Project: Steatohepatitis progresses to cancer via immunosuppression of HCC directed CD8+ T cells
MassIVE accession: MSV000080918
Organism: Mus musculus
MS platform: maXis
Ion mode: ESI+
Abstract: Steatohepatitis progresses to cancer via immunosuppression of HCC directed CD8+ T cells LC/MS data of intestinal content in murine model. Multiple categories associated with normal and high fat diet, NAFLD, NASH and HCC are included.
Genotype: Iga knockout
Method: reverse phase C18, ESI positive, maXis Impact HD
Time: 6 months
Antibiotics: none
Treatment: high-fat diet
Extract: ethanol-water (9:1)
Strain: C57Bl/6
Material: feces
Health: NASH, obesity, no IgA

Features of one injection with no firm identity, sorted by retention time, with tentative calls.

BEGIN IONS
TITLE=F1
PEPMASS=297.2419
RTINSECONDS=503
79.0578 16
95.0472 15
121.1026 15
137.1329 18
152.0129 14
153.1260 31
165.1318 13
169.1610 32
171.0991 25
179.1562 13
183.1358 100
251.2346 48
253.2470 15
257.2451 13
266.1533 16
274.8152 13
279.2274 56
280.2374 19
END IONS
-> Tentative composition C18H33O3+. Some main peaks are unassigned, so the spectrum may be mixed.

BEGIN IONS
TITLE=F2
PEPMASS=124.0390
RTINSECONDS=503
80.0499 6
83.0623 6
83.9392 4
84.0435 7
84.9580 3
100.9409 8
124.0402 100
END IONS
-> Tentative composition C6H6NO2+.

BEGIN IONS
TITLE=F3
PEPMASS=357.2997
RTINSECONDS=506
83.0863 12 C6H11+
93.0714 14
97.1028 8
109.1016 7 C8H13+
121.0994 13
123.1188 9
125.1330 9 C9H17+
135.1156 12
151.1488 14 C11H19+
163.1486 15 C12H19+
195.1733 10 C13H23O+
247.2410 38 C18H31+
265.2516 100 C18H33O+
277.2103 10
339.2903 59 C21H39O3+
340.2903 15
341.2891 9
357.3035 14 precursor
END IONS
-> Ion formula C21H41O4+; adduct and structure open. This scan alone may not settle the call. Estimated probability 0.96.

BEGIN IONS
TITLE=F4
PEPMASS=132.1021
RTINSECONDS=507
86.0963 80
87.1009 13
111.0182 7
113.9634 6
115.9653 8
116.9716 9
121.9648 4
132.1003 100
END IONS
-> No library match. Candidate ion formulas, none certain: C6H14NO2+, score 0.23. Losses from the precursor: CH2O2 to 86.0963. Fragments with one fitting formula: 86.0963 C5H12N+. Possible markers: 86.0963 (leucine or isoleucine immonium).

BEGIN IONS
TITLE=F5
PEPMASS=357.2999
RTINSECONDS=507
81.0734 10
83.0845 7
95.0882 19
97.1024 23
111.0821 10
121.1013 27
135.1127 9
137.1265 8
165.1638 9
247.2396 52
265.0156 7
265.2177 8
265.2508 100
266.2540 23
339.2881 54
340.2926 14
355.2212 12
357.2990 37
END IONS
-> Ion formula C21H41O4+; adduct and structure open. This scan alone may not settle the call.

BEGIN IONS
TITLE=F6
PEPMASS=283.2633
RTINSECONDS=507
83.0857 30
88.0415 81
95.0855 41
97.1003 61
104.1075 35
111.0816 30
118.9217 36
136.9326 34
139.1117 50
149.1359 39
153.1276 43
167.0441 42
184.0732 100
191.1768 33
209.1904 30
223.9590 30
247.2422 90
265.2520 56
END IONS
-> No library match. No formula scored well. Losses from the precursor: H2O to 265.2520, 2 H2O to 247.2422. Fragments with one fitting formula: 153.1276 C10H17O+, 139.1117 C9H15O+, 97.1003 C7H13+, 95.0855 C7H11+, 83.0857 C6H11+.

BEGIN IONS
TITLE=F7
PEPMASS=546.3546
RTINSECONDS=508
86.0972 4 C5H12N+
104.1076 25 C5H14NO+
146.9822 6 C2H5NaO4P+
184.0727 7
341.3038 8 C21H41O3+
461.2664 3
477.2290 3
487.2797 57 C23H45NaO7P+
488.2821 12
489.2925 2 C23H47NaO7P+
524.3723 8
525.3777 2
529.3698 2
543.3006 3
543.3458 18
543.8463 11
544.3455 6
546.3536 100 precursor
END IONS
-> A weak lead: LPC 18:0, C26H54NO7P, [M+Na]+. Estimated probability 0.52.

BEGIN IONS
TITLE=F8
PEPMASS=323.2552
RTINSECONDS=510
81.0708 7
83.0866 5
111.0821 5
127.1485 5 C9H19+
139.1120 8 C9H15O+
149.1306 12
153.1266 7 C10H17O+
163.1481 5 C12H19+
171.1373 5 C10H19O2+
177.1657 9
181.1590 8 C12H21O+
213.1839 5 C13H25O2+
247.2406 13
265.2521 37 C18H33O+
283.2621 66 C18H35O2+
284.2646 13
321.2427 6
323.2566 100 precursor
END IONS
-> Tentative composition C18H36NaO3+. Estimated probability 0.85.

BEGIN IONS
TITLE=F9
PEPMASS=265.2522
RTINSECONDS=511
81.0710 4
83.0847 4 C6H11+
93.0705 3 C7H9+
95.0862 9 C7H11+
97.1032 6
109.0985 2
121.1027 5
123.1161 4 C9H15+
135.1180 5
136.1228 3
137.1342 4
149.1319 8 C11H17+
165.1625 3
177.1626 5
247.2423 36 C18H31+
248.2455 6
259.1261 3
265.2523 100 precursor
END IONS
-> Ion formula C18H33O+; adduct and structure open. This scan alone may not settle the call. Estimated probability 0.98.

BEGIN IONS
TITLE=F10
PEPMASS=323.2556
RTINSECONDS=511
85.1028 5
115.0746 3 C6H11O2+
125.0984 5
135.1167 5 C10H15+
143.1052 3
149.1327 5 C11H17+
153.1261 9
163.1456 3
167.1423 3 C11H19O+
171.1375 5 C10H19O2+
199.1681 3
241.2148 3
247.2413 11 C18H31+
265.2550 24
266.2572 4
283.2617 68 C18H35O2+
284.2640 7
323.2543 100 precursor
END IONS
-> Tentative composition C18H36NaO3+. Estimated probability 0.85.

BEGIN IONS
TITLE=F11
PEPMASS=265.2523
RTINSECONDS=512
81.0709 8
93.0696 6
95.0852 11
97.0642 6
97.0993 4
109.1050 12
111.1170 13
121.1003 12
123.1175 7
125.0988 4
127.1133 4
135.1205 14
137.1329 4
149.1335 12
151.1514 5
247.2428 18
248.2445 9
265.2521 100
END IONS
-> Ion formula C18H33O+; adduct and structure open.

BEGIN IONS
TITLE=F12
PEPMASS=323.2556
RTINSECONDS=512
83.0862 7 C6H11+
95.0859 7 C7H11+
109.1057 5
125.1321 4 C9H17+
135.1172 8 C10H15+
139.1103 8
149.1323 11 C11H17+
153.1256 6 C8H18NaO+
163.1483 7 C12H19+
177.1647 7
181.1592 8 C12H21O+
199.1723 6
213.1811 5
247.2415 16 C18H31+
265.2514 29 C18H33O+
283.2630 100 C18H35O2+
284.2601 9
323.2537 56 precursor
END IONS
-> Tentative composition C18H36NaO3+. Estimated probability 0.85.

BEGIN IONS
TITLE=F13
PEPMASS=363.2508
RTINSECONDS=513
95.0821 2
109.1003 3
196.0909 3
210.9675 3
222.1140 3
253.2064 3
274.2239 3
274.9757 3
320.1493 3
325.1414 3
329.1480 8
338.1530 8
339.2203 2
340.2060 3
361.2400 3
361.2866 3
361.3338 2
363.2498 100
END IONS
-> Tentative composition C20H36NaO4+. This scan alone may not settle the call.

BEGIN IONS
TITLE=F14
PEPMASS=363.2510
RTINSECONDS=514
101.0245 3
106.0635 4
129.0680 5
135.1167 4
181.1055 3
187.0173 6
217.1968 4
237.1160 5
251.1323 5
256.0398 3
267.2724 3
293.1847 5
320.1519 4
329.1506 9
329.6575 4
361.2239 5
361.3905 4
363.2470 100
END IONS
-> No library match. No formula scored well. Fragments with one fitting formula: 135.1167 C10H15+.

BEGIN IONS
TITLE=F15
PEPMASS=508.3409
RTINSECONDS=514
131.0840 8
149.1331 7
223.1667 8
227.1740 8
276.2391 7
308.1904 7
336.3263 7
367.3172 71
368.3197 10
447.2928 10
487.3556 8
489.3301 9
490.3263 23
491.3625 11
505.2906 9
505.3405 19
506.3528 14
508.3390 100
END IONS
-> Tentative composition C25H51NO7P+.

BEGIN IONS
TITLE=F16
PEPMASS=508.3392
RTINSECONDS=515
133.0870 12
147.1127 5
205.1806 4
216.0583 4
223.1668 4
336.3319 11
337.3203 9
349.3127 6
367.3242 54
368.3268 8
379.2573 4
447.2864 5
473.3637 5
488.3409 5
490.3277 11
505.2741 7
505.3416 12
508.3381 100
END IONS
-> Tentative composition C25H51NO7P+.

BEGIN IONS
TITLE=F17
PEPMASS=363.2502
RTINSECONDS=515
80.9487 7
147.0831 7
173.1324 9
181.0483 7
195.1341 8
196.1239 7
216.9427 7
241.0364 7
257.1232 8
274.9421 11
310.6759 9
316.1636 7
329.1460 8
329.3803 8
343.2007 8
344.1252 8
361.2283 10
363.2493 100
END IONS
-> Tentative composition C20H36NaO4+. This scan alone may not settle the call.

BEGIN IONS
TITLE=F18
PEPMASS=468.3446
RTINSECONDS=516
75.0455 6
85.1012 2 C6H13+
89.0618 2
142.0255 2 C2H9NO4P+
155.0124 2
223.1659 2
283.1737 9
327.3252 7 C21H43O2+
407.2885 2
411.3196 2
425.3038 34 C21H46O6P+
426.3044 6
447.3478 2
450.3339 19 C23H49NO5P+
451.3485 4
452.3294 2
466.3292 8
468.3438 100 precursor
END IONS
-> A weak lead: LPE O-18:0, C23H50NO6P, [M+H]+. This scan alone may not settle the call. Estimated probability 0.69.

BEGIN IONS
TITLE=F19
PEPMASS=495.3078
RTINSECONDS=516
81.0722 4
83.0884 6
95.0855 7 C7H11+
98.9853 20
111.1135 5
135.1199 4
137.1295 5
155.0102 100 C3H8O5P+
165.1648 7
173.0224 39
229.0488 43
230.0530 6
247.0586 17 C6H16O8P+
323.2921 5
327.1971 7
327.2963 7
493.4063 5
495.3064 60 precursor
END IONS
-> Tentative composition C24H48O8P+. This scan alone may not settle the call. Estimated probability 0.72.

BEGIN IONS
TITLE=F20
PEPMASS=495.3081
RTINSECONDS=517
81.0707 4
95.0852 4
98.9850 22 H4O4P+
109.1018 5 C8H13+
133.1044 5
135.1216 3
155.0098 100 C3H8O5P+
156.0126 6
173.0202 41 C3H10O6P+
229.0169 3
229.0462 55 C6H14O7P+
230.0474 5
245.0424 4
247.0573 12 C6H16O8P+
323.2893 4
421.2739 4
486.3235 2
495.3073 64 precursor
END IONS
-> Likely the lipid LPG O-18:2 (C24H47O8P, [M+H]+). Estimated probability 0.74.

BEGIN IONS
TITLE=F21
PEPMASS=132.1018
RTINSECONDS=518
86.0972 89 C5H12N+
87.1026 5
88.0041 7
111.0199 6
113.9664 8
115.9619 5
116.9282 4
121.0287 7
132.1027 100 precursor
END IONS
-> [M+H]+ of C6H13NO2; a weak lead is Leucine, CC(C)CC(N)C(=O)O or something close to it. This scan alone may not settle the call. Estimated probability 0.52.
Possible structures for C6H13NO2 [M+H]+ (probability): 0.52 Leucine, CC(C)CC(N)C(=O)O; 0.06 Isoleucine, CCC(C)C(N)C(=O)O; 0.42 none of these

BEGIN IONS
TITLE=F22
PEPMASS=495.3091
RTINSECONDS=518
83.0863 2
95.0880 3
97.1067 2
98.9857 12
111.1168 3
123.1176 4
137.1284 2
155.0098 100 C3H8O5P+
156.0130 5
173.0205 26 C3H10O6P+
184.0697 2
229.0453 24
230.0498 2
245.0406 3
247.0586 13 C6H16O8P+
249.2552 3
493.3377 2
495.3091 43 precursor
END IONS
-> Tentative composition C24H48O8P+. This scan alone may not settle the call. Estimated probability 0.65.

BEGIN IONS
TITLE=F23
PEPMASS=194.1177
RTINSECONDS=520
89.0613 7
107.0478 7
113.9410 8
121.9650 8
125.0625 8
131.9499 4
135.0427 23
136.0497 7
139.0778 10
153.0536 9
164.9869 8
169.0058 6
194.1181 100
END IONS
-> Tentative composition C11H16NO2+.

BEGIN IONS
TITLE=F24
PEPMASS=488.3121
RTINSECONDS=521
83.0880 3
121.1053 4
176.9954 5
195.0024 4 C3H9NaO6P+
344.1219 3
365.3104 3
427.2599 9 C21H41NaO5P+
445.2671 49 C21H43NaO6P+
445.3350 3
446.2696 6
447.2808 3
455.3484 4
467.3327 4
485.3287 11
486.2990 4
486.3301 6
486.4183 3
488.3111 100 precursor
END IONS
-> A weak lead: LPE O-18:1, C23H48NO6P, [M+Na]+. Estimated probability 0.58.

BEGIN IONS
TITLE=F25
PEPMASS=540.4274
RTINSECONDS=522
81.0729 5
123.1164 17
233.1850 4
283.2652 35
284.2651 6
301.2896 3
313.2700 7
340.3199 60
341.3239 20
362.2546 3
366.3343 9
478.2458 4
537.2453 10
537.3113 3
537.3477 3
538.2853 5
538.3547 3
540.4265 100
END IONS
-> Tentative composition C31H58NO6+. This scan alone may not settle the call.
